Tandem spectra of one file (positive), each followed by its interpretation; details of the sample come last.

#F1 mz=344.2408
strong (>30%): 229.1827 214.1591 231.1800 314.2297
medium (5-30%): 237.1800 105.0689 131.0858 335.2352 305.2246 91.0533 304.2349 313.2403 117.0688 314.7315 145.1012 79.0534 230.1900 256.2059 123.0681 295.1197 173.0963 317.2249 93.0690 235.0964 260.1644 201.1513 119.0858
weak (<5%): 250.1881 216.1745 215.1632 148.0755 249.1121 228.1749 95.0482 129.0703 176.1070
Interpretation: Fragments with one fitting formula: 145.1012 C11H13+, 131.0858 C10H11+, 119.0858 C9H11+. Observed at 7.6 min.

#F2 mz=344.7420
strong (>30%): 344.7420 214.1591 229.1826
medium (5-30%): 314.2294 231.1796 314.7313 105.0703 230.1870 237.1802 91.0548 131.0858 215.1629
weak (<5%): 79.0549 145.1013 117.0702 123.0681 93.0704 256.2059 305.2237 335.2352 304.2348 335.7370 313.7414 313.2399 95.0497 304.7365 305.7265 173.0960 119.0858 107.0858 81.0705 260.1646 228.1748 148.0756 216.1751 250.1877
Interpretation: Losses from the precursor: CH2O to 314.7313. Fragments with one fitting formula: 131.0858 C10H11+, 119.0858 C9H11+, 117.0702 C9H9+, 107.0858 C8H11+, 105.0703 C8H9+, 95.0497 C6H7O+, 93.0704 C7H9+, 91.0548 C7H7+, 81.0705 C6H9+, 79.0549 C6H7+. Often a marker: 91.0548 (benzyl or tropylium); isomers are possible. Observed at 7.6 min.

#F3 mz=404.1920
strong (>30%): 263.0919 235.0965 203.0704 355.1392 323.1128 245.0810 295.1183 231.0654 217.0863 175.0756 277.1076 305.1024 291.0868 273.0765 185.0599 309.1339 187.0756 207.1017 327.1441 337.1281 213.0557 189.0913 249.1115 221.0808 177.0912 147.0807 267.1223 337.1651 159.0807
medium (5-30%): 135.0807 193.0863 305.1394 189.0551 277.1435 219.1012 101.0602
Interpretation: Probably not a sample metabolite as such: calcium adduct ion, CaC12H34N3O9+. Observed at 7.7 min.

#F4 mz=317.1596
strong (>30%): 141.0547 [C7H9O3+ loss of C8H16O4] 243.1228 [C12H19O5+ loss of C3H6O2] 187.0603 [C8H11O5+ loss of C7H14O2] 159.0654 [C7H11O4+ loss of C8H14O3] 257.1381
medium (5-30%): 97.0654 [C6H9O+] 193.0861 225.1116 221.0811 [C12H13O4+ loss of C3H12O3] 197.1171 [C11H17O3+ loss of C4H8O4] 239.1271 285.1336 [C14H21O6+ loss of CH4O] 123.0443 [C7H7O2+ loss of C8H18O5] 99.0446 [C5H7O2+] 165.0913 [C10H13O2+ loss of C5H12O5] 137.0599 [C8H9O2+ loss of C7H16O5] 151.0756 [C9H11O2+ loss of C6H14O5] 155.0705 [C8H11O3+ loss of C7H14O4] 165.0549 [C9H9O3+ loss of C6H16O4] 139.0754 [C8H11O2+ loss of C7H14O5] 109.1016 [C8H13+] 179.0706 195.1379 [C12H19O2+ loss of C3H6O5] 175.0756 253.1439 [C14H21O4+ loss of CH2O2 + H2O] 299.1369 119.0859 [C9H11+ loss of C6H14O7] 253.1069 137.0963 [C9H13O+ loss of C6H12O6] 93.0705 [C7H9+] 183.0661 [C9H11O4+ loss of C6H14O3]
weak (<5%): 213.1487 [C12H21O3+ loss of C3H4O4] 95.0861 [C7H11+] 179.1067 [C11H15O2+ loss of C4H10O5] 197.0808 [C10H13O4+ loss of C5H12O3] 105.0703 [C8H9+]
Interpretation: C15H25O7+; most likely C15H24O7 as [M+H]+. No structure assigned. Observed at 7.7 min.

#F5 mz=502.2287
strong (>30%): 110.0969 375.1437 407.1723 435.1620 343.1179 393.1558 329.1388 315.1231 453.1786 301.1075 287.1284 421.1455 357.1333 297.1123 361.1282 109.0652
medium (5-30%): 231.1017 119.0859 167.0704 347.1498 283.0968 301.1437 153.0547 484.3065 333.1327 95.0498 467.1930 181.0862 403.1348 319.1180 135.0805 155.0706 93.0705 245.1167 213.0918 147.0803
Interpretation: Probably not a sample metabolite as such: calcium adduct ion, CaC18H39N4O8Na+. Observed at 7.7 min.

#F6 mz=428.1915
strong (>30%): 379.1379 333.1701 [C19H25O5+ loss of CH5NO4] 301.1436 [C18H21O4+ loss of C2H9NO5] 361.1650 379.1765 393.1910 315.1593 [C19H23O4+ loss of CH7NO5] 333.1329 351.1438 319.1178 [C17H19O6+ loss of C3H11NO3] 273.1126 231.1024 [C14H15O3+ loss of C6H15NO6] 259.0969 319.1546 [C18H23O5+ loss of C2H7NO4] 241.1227 273.1487 [C17H21O3+ loss of C3H9NO6] 343.1544 301.1077 [C17H17O5+ loss of C3H13NO4] 255.1383 [C17H19O2+ loss of C3H11NO7] 287.1281 [C17H19O4+ loss of C3H11NO5] 283.1330 [C18H19O3+ loss of C2H11NO6] 291.1231 [C16H19O5+ loss of C4H11NO4] 361.1275 347.1490 329.1386 [C19H21O5+ loss of CH9NO4] 245.1177 [C15H17O3+ loss of C5H13NO6] 305.1385 [C17H21O5+ loss of C3H9NO4] 227.1076 [C15H15O2+] 259.1333 [C16H19O3+ loss of C4H11NO6] 215.1075 [C14H15O2+] 411.1557 347.1125 365.1594 213.0922 [C14H13O2+] 347.1863 255.1021
Interpretation: C20H30NO9+; most likely C20H26O9 as [M+NH4]+. No structure assigned. Observed at 7.7 min.

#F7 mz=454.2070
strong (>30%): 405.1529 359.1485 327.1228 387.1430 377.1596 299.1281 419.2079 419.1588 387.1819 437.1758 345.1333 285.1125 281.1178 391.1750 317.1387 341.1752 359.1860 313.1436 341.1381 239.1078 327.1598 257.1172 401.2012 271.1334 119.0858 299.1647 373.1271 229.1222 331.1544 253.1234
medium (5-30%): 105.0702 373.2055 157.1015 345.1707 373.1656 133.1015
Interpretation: C22H32NO9+; most likely C22H28O9 as [M+NH4]+. No structure assigned. Observed at 7.7 min.

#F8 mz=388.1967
strong (>30%): 339.1439 261.1127 [C15H17O4+ loss of C3H13NO4] 293.1387 [C16H21O5+ loss of C2H9NO3] 279.1232 [C15H19O5+ loss of C3H11NO3] 321.1335 [C17H21O6+ loss of CH9NO2] 233.1173 307.1180 [C16H19O6+ loss of C2H11NO2] 289.1076 [C16H17O5+ loss of C2H13NO3] 121.0287 [C7H5O2+] 219.1018 201.0913 [C13H13O2+ loss of C5H17NO6] 247.0967 229.0861 173.0963 [C12H13O+] 311.1497 [C16H23O6+ loss of C2H7NO2] 353.1604 [C18H25O7+ loss of H2O + NH3] 159.0804 [C11H11O+]
medium (5-30%): 215.1073 191.1068 [C12H15O2+ loss of C6H15NO6] 205.0863 [C12H13O3+ loss of C6H17NO5] 265.1075 205.1229 [C13H17O2+ loss of C5H13NO6] 243.1020 [C15H15O3+ loss of C3H15NO5] 155.0706 [C8H11O3+] 275.1281 [C16H19O4+ loss of C2H11NO4] 371.1746 321.1705 251.1277 [C14H19O4+ loss of C4H11NO4] 187.0756 [C12H11O2+] 265.1437 [C15H21O4+ loss of C3H9NO4] 275.0919 [C15H15O5+ loss of C3H15NO3] 233.0820 161.0961 [C11H13O+] 177.0911 [C11H13O2+] 119.0859 [C9H11+] 93.0707 [C7H9+]
Interpretation: C18H30NO8+; most likely C18H26O8 as [M+NH4]+. No structure assigned. Observed at 7.7 min.

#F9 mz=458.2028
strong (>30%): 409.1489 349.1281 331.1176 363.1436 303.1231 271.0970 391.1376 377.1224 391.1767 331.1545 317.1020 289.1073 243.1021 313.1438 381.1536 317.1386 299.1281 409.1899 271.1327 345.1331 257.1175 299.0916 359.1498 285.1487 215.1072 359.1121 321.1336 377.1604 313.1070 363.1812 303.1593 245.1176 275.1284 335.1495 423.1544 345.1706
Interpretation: C21H32NO10+; most likely C21H28O10 as [M+NH4]+. No structure assigned. Observed at 7.8 min.

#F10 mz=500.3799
strong (>30%): 117.0914 [C6H13O2+] 175.1331 [C9H19O3+]
medium (5-30%): 233.1747 [C12H25O4+] 115.0757 [C6H11O2+] 433.1977 373.1658 451.1483 313.1437 373.1278 327.1596 405.2007 433.1459 391.1334 345.1333 387.1849 285.1123 295.1334 313.1072 299.1282 405.1466 176.1072 [C11H14NO+] 341.1390 415.1783 401.1620 483.3517 355.1544 109.0653 [C7H9O+] 215.1074 [C14H15O2+] 465.2237 177.0912 [C11H13O2+] 331.1178 271.1320 391.1833 327.1223 99.0812 [C6H11O+] 243.1020
Interpretation: [M+NH4]+ of C24H50O9; best candidate, uncertain: PPG (8), CC(O)COC(C)COC(C)COC(C)COC(C)COC(C)COC(C)COC(C)CO. Class: Organooxygen compounds. Observed at 7.8 min.
Chance of each structure for C24H50O9 [M+NH4]+: 0.54 PPG (8), CC(O)COC(C)COC(C)COC(C)COC(C)COC(C)COC(C)COC(C)CO | 0.46 other

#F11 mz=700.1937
strong (>30%): 113.0238 [C5H5O3+] 103.0395 [C4H7O3+]
medium (5-30%): 243.0502 [C10H11O7+] 85.0291 [C4H5O2+] 131.0343 [C5H7O4+] 163.0604 [C6H11O5+]
weak (<5%): 293.0870 261.0609 149.0447
Interpretation: C26H38NO21+; most likely C26H34O21 as [M+NH4]+. No structure assigned. Class: Carboxylic acids and derivatives. Observed at 7.8 min.

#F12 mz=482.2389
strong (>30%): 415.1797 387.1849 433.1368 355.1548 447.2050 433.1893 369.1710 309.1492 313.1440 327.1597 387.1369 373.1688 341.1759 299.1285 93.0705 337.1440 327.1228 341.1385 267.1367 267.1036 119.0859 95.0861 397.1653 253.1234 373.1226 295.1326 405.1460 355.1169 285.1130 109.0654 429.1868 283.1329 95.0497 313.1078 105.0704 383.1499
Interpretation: The ion is C24H36NO9+. A better scan would help confirm this. Much of the strong signal is not assigned to this ion. Observed at 7.8 min.

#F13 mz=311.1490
strong (>30%): 293.2588 205.0861 [C12H13O3+ loss of C4H10O3] 219.1016 [C13H15O3+ loss of C3H8O3] 177.0913 [C11H13O2+ loss of C5H10O4] 251.1275 247.0966 [C14H15O4+ loss of C2H8O2] 173.0963 [C12H13O+ loss of C4H10O5] 191.1070 [C12H15O2+ loss of C4H8O4] 233.1169 279.1229 [C15H19O5+ loss of CH4O] 201.0913 [C13H13O2+ loss of C3H10O4] 159.0806 [C11H11O+ loss of C5H12O5]
medium (5-30%): 205.1224 [C13H17O2+ loss of C3H6O4] 163.0757 [C10H11O2+ loss of C6H12O4] 114.0919 145.1013 [C11H13+ loss of C5H10O6] 209.1169 131.0858 [C10H11+ loss of C6H12O6] 149.0964 [C10H13O+ loss of C6H10O5] 197.2014 261.1123 [C15H17O4+ loss of CH6O2] 198.1855 135.0806 [C9H11O+ loss of C7H12O5] 133.1014 [C10H13+ loss of C6H10O6] 107.0860 [C8H11+] 119.0859 [C9H11+ loss of C7H12O6] 179.1068 [C11H15O2+ loss of C5H8O4] 175.1121 [C12H15O+ loss of C4H8O5] 187.0756 93.0703 [C7H9+] 91.0546 [C7H7+] 229.0865 [C14H13O3+ loss of C2H10O3] 117.0702 [C9H9+ loss of C7H14O6] 159.1172 [C12H15+ loss of C4H8O6] 121.1014 [C9H13+ loss of C7H10O6] 191.0698
Interpretation: C16H23O6+; most likely C16H22O6 as [M+H]+. No structure assigned. Observed at 7.8 min.
Chance of each structure for C16H22O6 [M+H]+: 0.15 COC(=O)CCc1oc(CCCC(C)=O)c(C)c1C(=O)OC | 0.03 trimethyl 6,7-dimethylidenecyclooctane-1,1,4-tricarboxylate, C=C1CC(C(=O)OC)CCC(C(=O)OC)(C(=O)OC)CC1=C | 0.82 other

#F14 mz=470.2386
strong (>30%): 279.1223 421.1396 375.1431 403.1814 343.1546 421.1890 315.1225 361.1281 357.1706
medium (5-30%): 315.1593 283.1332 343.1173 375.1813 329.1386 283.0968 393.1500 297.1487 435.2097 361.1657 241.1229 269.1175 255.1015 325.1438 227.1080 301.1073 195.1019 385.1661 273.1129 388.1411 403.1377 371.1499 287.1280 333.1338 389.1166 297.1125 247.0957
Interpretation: C23H36NO9+; most likely C23H32O9 as [M+NH4]+. No structure assigned. Observed at 7.8 min.

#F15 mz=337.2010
strong (>30%): 235.1330 [C14H19O3+ loss of C5H10O2] 337.2010 [precursor] 151.0755 [C9H11O2+ loss of C10H18O3] 97.0289 [C5H5O2+]
medium (5-30%): 207.1379 [C13H19O2+ loss of C6H10O3] 259.1331 [C16H19O3+ loss of C3H10O2] 217.1223 [C14H17O2+ loss of C5H12O3] 189.1274 [C13H17O+ loss of C6H12O4] 175.1119 [C12H15O+ loss of C7H14O4] 305.1746 245.1171 305.1386 199.1120 203.1069 [C13H15O2+ loss of C6H14O3] 277.1436 [C16H21O4+ loss of C3H8O] 231.1377 171.1170 [C13H15+ loss of C6H14O5] 185.0963 [C13H13O+ loss of C6H16O4] 157.1013 [C12H13+ loss of C7H16O5] 319.1534 161.0964 [C11H13O+ loss of C8H16O4] 227.1067 287.1277 319.1905 123.0806 [C8H11O+] 213.1271 231.1018 189.0911 [C12H13O2+ loss of C7H16O3] 119.0859 [C9H11+] 133.1014 [C10H13+] 241.1226 [C16H17O2+ loss of C3H12O3] 145.1012 [C11H13+ loss of C8H16O5] 173.0962 [C12H13O+ loss of C7H16O4] 217.0865 159.1170 [C12H15+ loss of C7H14O5] 107.0861 [C8H11+]
Interpretation: C19H29O5+; most likely C19H28O5 as [M+H]+. No structure assigned. Observed at 7.9 min.

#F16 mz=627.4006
strong (>30%): 627.4009 [precursor] 274.1802 [C17H24NO2+]
medium (5-30%): 583.4109 [C35H55N2O5+ loss of CO2] 136.1123 [C9H14N+] 310.2379 [C18H32NO3+] 162.1279 [C11H16N+] 256.1697 [C17H22NO+] 292.2269 198.1490 [C11H20NO2+] 114.0918 [C6H12NO+] 336.2169
weak (<5%): 107.0860 [C8H11+] 354.2269 202.1228 609.3891 163.1352 272.1650 134.0965 318.2066 82.0658 79.0547 188.1436
Interpretation: C36H55N2O7+; most likely C36H54N2O7 as [M+H]+. No structure assigned. Observed at 7.9 min.

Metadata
Source given for the study: environmental samples
Acquired on: Q Exactive
Sample: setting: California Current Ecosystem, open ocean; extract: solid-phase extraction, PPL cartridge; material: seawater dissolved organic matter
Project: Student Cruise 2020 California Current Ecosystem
